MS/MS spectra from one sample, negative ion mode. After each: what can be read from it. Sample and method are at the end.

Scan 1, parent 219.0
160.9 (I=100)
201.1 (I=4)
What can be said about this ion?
Ion formula probably C8H5Cl2O3-. This scan alone may not settle the call. Eluted at 23.7 min. Collision energy 35.

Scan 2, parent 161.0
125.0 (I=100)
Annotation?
Ion formula probably C6H3Cl2O-. Possibly formed in the source. Eluted at 23.8 min. Collision energy 35.

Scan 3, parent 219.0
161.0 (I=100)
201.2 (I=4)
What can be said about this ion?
The ion is C8H5Cl2O3-. This scan alone may not settle the call. Eluted at 23.8 min. Collision energy 35.

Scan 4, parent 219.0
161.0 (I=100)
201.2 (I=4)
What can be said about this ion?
The ion is C8H5Cl2O3-. This scan alone may not settle the call. Eluted at 23.8 min. Collision energy 35.

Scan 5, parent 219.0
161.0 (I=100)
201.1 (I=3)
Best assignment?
Ion formula probably C8H5Cl2O3-. This scan alone may not settle the call. Eluted at 23.8 min. Collision energy 35.

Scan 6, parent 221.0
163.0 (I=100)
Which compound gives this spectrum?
[M-H]- of C8H6Cl2O3; best candidate, uncertain: 2,4-Dichlorophenoxyacetic acid, O=C(O)COc1ccc(Cl)cc1Cl. What was isolated is the M+2 isotope of that ion. Estimated probability 0.67. Eluted at 23.8 min. Collision energy 35.

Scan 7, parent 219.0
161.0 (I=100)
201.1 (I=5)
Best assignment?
Ion formula probably C8H5Cl2O3-. Estimated probability 0.63. Eluted at 23.9 min. Collision energy 35.
Ranked candidates for C8H6Cl2O3 [M-H]-: 2,4-Dichlorophenoxyacetic acid, O=C(O)COc1ccc(Cl)cc1Cl (0.20); 3,4-dichlorophenoxyacetic acid, O=C(O)COc1ccc(Cl)c(Cl)c1 (0.08); something else (0.72)

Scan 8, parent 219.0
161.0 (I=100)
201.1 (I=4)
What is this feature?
Ion formula probably C8H5Cl2O3-. This scan alone may not settle the call. Eluted at 23.9 min. Collision energy 35.

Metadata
MS platform: LTQ-Orbitrap XL (Thermo Fisher Scientific)
This injection: blank or medium control
Dataset: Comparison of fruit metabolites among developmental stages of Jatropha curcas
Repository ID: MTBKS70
